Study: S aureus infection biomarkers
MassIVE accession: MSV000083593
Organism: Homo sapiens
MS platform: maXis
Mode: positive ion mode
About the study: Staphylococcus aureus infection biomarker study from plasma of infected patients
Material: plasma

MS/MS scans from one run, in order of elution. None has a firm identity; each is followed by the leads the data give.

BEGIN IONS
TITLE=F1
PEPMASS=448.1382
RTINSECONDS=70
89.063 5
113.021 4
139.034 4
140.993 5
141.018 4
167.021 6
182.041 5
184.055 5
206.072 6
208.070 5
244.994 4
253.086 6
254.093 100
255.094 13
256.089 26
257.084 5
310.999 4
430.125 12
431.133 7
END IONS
Tentative composition C19H27ClNO9+. Confidence 0.76.
Annotated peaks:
140.993 C3H6ClO4+
141.018 C6H5O4+
206.072 C12H13ClN+
253.086 C16H13O3+
254.093 C13H17ClNO2+
256.089 C16H15ClN+
257.084 C8H17O9+
430.125 C19H25ClNO8+ (loss of H2O)

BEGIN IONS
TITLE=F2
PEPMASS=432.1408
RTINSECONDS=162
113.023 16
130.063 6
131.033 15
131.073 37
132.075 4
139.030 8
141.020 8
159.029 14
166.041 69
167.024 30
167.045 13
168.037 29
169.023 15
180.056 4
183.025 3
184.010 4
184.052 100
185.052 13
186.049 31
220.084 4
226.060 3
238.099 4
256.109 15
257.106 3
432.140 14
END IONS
C19H27ClNO8+; most likely C19H26ClNO8 as [M+H]+. No structure assigned. Class: Organooxygen compounds. Confidence 0.90.
Candidates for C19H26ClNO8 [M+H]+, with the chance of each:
CC(NC(C)(C)COC1OC(C(=O)O)C(O)C(O)C1O)C(=O)c1cccc(Cl)c1 (in silico) 0.16
CC1NC(C)(C)COC1(OC1OC(C(=O)O)C(O)C(O)C1O)c1cccc(Cl)c1 0.16
none of these 0.68
Annotated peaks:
113.023 C5H5O3+
130.063 C9H8N+
131.033 C5H7O4+
139.030 C8H8Cl+
159.029 C6H7O5+
166.041 C9H9ClN+
167.024 C9H8ClO+
184.052 C9H11ClNO+
256.109 C13H19ClNO2+
432.140 C19H27ClNO8+ (precursor)

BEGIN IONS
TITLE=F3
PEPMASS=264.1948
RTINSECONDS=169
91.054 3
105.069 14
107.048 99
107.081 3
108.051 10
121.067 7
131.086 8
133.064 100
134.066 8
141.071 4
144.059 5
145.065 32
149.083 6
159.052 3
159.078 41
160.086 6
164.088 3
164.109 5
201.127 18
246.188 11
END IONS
Likely Desvenlafaxine, CN(C)CC(c1ccc(O)cc1)C1(O)CCCCC1 (C16H25NO2, [M+H]+). Confidence 0.85.
Candidates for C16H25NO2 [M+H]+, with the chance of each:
Desvenlafaxine, CN(C)CC(c1ccc(O)cc1)C1(O)CCCCC1 0.85
none of these 0.15
Annotated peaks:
105.069 C8H9+
107.048 C7H7O+
131.086 C10H11+
133.064 C9H9O+
141.071 C11H9+
145.065 C10H9O+
201.127 C14H17O+ (loss of C2H9NO)
246.188 C16H24NO+ (loss of H2O)

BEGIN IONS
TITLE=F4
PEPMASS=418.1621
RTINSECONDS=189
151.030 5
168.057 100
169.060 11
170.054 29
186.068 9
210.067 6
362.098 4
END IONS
[M+H]+ of C19H28ClNO7; probably CC(NC(C)(C)C)C(OC1OC(C(=O)O)C(O)C(O)C1O)c1cccc(Cl)c1 or a near isomer. Class: Organooxygen compounds. Confidence 0.74.
Candidates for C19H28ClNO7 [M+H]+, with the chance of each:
CC(NC(C)(C)C)C(OC1OC(C(=O)O)C(O)C(O)C1O)c1cccc(Cl)c1 0.74
CC(C(O)c1cccc(Cl)c1)N(C1OC(C(=O)O)C(O)C(O)C1O)C(C)(C)C 0.05
none of these 0.21
Annotated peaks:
151.030 C9H8Cl+
168.057 C9H11ClN+
186.068 C9H13ClNO+
210.067 C11H13ClNO+

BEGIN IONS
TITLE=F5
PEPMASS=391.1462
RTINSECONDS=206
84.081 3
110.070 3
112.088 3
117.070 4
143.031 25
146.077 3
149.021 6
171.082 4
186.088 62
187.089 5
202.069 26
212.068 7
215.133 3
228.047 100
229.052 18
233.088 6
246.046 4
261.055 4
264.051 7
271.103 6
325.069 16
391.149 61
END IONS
Likely CCC(C(=O)NC(=O)NC1OC(CO)C(O)C(O)C1O)c1ccccc1 (C17H24N2O7, [M+Na]+). Another ion of the same compound would help confirm this. Confidence 0.72.
Annotated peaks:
186.088 C10H13NNaO+
228.047 C7H11NNaO6+
233.088 C10H14N2NaO3+
264.051 C12H10NO6+
391.149 C17H24N2NaO7+ (precursor)

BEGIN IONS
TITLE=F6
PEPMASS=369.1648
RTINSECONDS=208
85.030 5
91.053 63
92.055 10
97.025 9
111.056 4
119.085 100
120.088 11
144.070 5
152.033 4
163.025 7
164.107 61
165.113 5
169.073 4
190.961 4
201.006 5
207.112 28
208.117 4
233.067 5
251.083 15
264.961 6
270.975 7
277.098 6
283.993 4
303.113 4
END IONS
Likely CCC(C(=O)NC(=O)NC1OC(CO)C(O)C(O)C1O)c1ccccc1 (C17H24N2O7, [M+H]+). Class: Benzene and substituted derivatives. Confidence 0.75.
Candidates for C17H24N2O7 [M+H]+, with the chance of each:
CCC(C(=O)NC(=O)NC1OC(CO)C(O)C(O)C1O)c1ccccc1 0.75
none of these 0.25
Annotated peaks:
85.030 C4H5O2+
91.053 C7H7+ benzyl/tropylium
111.056 C5H7N2O+
119.085 C9H11+ (*C(CC)c1ccccc1)
152.033 C7H6NO3+
163.025 C5H7O6+
164.107 C10H14NO+ (*NC(=O)C(CC)c1ccccc1)
207.112 C11H15N2O2+ (*NC(=O)NC(=O)C(CC)c1ccccc1)
233.067 C9H13O7+
251.083 C15H11N2O2+

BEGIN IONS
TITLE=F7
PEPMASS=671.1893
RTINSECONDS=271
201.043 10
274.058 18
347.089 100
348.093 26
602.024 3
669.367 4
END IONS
Tentative composition C38H32NaO10+. Another ion of the same compound would help confirm this. Confidence 0.72.

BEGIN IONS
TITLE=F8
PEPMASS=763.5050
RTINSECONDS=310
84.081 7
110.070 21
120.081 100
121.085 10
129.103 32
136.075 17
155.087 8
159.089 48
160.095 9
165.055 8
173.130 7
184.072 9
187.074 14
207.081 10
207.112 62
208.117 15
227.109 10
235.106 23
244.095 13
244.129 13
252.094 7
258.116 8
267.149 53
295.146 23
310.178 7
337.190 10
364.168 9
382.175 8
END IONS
Low-mass fragments fit 84.081 C5H10N+.

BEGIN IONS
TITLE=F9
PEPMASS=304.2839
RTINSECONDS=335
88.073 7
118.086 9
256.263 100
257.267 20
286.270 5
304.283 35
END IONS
Tentatively N,N-bis(2-hydroxyethyl)tridecan-1-amine oxide, CCCCCCCCCCCCC[N+]([O-])(CCO)CCO or a related isomer (C17H37NO3, [M+H]+). Confidence 0.68.
Candidates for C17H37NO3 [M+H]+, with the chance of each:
N,N-bis(2-hydroxyethyl)tridecan-1-amine oxide, CCCCCCCCCCCCC[N+]([O-])(CCO)CCO 0.68
none of these 0.32
Annotated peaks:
118.086 C5H12NO2+
256.263 C16H34NO+ (loss of CH4O2)
304.283 C17H38NO3+ (precursor)
